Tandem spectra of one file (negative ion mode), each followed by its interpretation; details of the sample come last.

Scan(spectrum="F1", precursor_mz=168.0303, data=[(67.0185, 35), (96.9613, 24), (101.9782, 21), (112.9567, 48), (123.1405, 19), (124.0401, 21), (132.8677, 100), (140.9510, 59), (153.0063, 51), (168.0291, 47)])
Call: C7H6NO4-; most likely C7H7NO4 as [M-H]-. No structure assigned. Some main peaks are unassigned, so the spectrum may be mixed.

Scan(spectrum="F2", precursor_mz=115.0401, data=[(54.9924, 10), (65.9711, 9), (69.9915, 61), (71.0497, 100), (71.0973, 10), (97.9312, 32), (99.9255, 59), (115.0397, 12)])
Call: C5H7O3-; most likely C5H8O3 as [M-H]-. No structure assigned.

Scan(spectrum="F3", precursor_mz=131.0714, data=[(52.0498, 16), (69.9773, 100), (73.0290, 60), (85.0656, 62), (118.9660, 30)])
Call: The ion is C6H11O3-. Some main peaks are unassigned, so the spectrum may be mixed.

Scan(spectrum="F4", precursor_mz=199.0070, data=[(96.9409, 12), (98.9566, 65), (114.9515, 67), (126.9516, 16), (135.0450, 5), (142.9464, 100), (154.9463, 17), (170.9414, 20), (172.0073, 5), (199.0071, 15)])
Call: Likely inorganic or metal-containing ion. Estimated probability 0.80.

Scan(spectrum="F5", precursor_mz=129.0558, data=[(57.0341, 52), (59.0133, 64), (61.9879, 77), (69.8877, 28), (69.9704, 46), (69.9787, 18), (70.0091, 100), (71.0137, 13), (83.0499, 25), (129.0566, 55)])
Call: The ion is C6H9O3-. Some main peaks are unassigned, so the spectrum may be mixed.

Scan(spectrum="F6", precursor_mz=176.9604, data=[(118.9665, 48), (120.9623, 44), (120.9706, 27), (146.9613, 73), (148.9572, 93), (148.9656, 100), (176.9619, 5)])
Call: Likely inorganic or metal-containing ion. Estimated probability 0.80.

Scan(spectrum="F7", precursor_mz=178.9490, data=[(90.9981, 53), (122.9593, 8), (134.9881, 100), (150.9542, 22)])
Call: Likely inorganic or metal-containing ion. Estimated probability 0.80.

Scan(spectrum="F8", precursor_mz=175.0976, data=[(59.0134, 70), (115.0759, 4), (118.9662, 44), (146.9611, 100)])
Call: Tentative composition C8H15O4-. Some main peaks are unassigned, so the spectrum may be mixed.

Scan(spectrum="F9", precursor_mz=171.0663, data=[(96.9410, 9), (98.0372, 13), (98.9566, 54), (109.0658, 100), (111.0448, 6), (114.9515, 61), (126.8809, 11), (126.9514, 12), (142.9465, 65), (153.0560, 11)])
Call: C8H11O4-; most likely C8H12O4 as [M-H]-. No structure assigned. Some main peaks are unassigned, so the spectrum may be mixed.

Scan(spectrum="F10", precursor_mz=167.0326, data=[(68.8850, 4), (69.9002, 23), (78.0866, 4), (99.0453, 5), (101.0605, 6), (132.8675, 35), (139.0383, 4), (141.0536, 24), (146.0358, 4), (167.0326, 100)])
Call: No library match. No confident formula. Mass differences fit CO to 139.0383.

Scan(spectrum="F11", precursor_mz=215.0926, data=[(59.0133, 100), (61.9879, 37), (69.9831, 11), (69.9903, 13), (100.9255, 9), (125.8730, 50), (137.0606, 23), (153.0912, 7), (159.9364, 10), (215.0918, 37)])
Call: Tentative composition C10H15O5-. Estimated probability 0.80.
Peaks: 215.0918: C10H15O5- (precursor) | 153.0912: C9H13O2- (loss of CH2O3) | 137.0606: C8H9O2- (loss of C2H6O3) | 59.0133: C2H3O2-

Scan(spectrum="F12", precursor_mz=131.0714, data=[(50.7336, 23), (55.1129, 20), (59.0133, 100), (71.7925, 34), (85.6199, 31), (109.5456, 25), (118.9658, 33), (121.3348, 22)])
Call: The ion is C6H11O3-. Some main peaks are unassigned, so the spectrum may be mixed.

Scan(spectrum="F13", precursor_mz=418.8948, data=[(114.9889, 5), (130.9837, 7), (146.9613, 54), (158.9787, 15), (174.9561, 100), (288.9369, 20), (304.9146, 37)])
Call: Likely inorganic or metal-containing ion. Estimated probability 0.80.

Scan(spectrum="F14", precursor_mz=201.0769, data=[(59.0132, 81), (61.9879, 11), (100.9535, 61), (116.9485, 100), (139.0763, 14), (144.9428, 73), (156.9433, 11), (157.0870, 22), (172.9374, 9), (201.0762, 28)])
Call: Tentative composition C9H13O5-. Some main peaks are unassigned, so the spectrum may be mixed.

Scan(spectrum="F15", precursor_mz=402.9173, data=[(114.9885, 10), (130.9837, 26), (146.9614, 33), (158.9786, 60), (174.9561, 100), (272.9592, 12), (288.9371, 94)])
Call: Likely inorganic or metal-containing ion. Estimated probability 0.80.

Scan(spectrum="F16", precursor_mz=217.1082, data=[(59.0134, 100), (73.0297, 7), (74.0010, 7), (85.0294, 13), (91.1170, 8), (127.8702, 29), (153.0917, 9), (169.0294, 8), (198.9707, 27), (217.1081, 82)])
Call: C10H17O5-; most likely C10H18O5 as [M-H]-. No structure assigned. Estimated probability 0.83.
Peaks: 217.1081: C10H17O5- (precursor) | 153.0917: C9H13O2- (loss of CH2O2 + H2O) | 85.0294: C4H5O2- | 73.0297: C3H5O2- | 59.0134: C2H3O2-

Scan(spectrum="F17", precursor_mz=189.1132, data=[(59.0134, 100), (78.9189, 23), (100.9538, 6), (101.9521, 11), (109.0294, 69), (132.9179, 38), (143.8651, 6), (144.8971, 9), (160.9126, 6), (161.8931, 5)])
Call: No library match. No confident formula.

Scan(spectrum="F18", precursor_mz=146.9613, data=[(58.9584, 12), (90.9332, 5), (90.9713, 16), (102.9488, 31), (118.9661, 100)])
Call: Likely inorganic or metal-containing ion. Estimated probability 0.80.

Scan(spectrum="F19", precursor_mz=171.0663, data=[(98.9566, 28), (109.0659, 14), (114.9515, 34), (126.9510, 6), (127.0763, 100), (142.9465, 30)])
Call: C8H11O4-; most likely C8H12O4 as [M-H]-. No structure assigned. Estimated probability 0.87.
Peaks: 127.0763: C7H11O2- (loss of CO2) | 109.0659: C7H9O- (loss of CH2O3)

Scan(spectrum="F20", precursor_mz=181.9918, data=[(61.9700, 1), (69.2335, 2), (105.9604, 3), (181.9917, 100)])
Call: [M-H]- of C7H5NO3S; best candidate, uncertain: Saccharin, O=C1NS(=O)(=O)c2ccccc21. Class: Benzothiazoles. Estimated probability 0.64.
Ranked candidates for C7H5NO3S [M-H]-: Saccharin, O=C1NS(=O)(=O)c2ccccc21 64% | none of these 36%
Peaks: 181.9917: C7H4NO3S- (precursor) | 105.9604: CNO3S- (loss of C6H4)

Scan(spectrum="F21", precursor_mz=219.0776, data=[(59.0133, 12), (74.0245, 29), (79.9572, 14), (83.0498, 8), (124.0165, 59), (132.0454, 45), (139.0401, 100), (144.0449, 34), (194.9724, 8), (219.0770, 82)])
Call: C11H11N2O3-; most likely C11H12N2O3 as [M-H]-. No structure assigned. Estimated probability 0.89.
Ranked candidates for C11H12N2O3 [M-H]-: 2-hydroxy-tryptophan, NC(Cc1c(O)[nH]c2ccccc12)C(=O)O 30% | 5-hydroxy-l-tryptophan, NC(Cc1c[nH]c2ccc(O)cc12)C(=O)O 23% | none of these 47%
Peaks: 219.0770: C11H11N2O3- (precursor) | 144.0449: C9H6NO- (loss of C2H5NO2) | 139.0401: C7H7O3- (loss of C4H4N2) | 132.0454: C8H6NO- (loss of C3H5NO2) | 124.0165: C6H4O3-• | 83.0498: C5H7O- | 74.0245: C2H4NO2- | 59.0133: C2H3O2-

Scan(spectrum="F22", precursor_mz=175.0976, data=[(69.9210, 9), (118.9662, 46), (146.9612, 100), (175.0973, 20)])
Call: Tentative composition C8H15O4-. Some main peaks are unassigned, so the spectrum may be mixed.

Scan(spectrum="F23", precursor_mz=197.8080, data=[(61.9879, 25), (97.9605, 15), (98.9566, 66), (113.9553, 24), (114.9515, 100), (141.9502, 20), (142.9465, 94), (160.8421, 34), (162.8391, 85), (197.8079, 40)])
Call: Likely inorganic or metal-containing ion. Estimated probability 0.80.

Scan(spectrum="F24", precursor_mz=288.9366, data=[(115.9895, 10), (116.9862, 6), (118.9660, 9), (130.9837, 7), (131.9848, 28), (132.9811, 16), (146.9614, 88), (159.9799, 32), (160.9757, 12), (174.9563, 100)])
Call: Likely inorganic or metal-containing ion. Estimated probability 0.80.

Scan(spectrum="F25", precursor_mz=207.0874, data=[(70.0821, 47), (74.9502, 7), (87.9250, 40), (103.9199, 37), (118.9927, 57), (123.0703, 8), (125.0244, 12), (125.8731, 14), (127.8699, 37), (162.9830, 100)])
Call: Tentative composition C8H15O6-. Some main peaks are unassigned, so the spectrum may be mixed.

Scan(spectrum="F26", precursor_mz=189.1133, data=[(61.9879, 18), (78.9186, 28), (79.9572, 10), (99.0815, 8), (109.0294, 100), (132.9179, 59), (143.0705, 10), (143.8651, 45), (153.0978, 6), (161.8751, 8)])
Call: The ion is C9H17O4-.

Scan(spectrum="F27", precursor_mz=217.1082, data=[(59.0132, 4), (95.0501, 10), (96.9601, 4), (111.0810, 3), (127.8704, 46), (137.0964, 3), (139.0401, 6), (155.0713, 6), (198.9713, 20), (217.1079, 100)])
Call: Tentative composition C10H17O5-.

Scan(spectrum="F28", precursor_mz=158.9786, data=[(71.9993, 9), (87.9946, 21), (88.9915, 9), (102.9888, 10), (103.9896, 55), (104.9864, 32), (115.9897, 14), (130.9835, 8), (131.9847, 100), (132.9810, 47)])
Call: Likely inorganic or metal-containing ion. Estimated probability 0.80.

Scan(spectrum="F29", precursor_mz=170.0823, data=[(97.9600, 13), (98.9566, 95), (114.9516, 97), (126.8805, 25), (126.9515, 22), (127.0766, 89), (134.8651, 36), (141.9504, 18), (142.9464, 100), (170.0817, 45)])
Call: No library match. No confident formula. Mass differences fit HNCO to 127.0766.

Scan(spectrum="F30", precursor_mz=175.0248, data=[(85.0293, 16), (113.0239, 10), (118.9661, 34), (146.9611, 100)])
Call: The ion is C6H7O6-. Some main peaks are unassigned, so the spectrum may be mixed.

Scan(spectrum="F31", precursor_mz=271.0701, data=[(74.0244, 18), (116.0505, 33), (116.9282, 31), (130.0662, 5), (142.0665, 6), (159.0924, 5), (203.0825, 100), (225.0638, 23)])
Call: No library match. No confident formula. Mass differences fit CH2O2 to 225.0638.

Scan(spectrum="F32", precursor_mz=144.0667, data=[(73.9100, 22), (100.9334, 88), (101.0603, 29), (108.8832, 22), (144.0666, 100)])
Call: C6H10NO3-; most likely C6H11NO3 as [M-H]-. No structure assigned. Some main peaks are unassigned, so the spectrum may be mixed.

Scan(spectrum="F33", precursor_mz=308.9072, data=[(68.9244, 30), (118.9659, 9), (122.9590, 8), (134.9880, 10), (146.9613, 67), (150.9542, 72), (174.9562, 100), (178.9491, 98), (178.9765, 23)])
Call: Likely inorganic or metal-containing ion. Estimated probability 0.80.

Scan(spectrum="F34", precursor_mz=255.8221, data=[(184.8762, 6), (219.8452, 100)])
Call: Likely inorganic or metal-containing ion. Estimated probability 0.80.
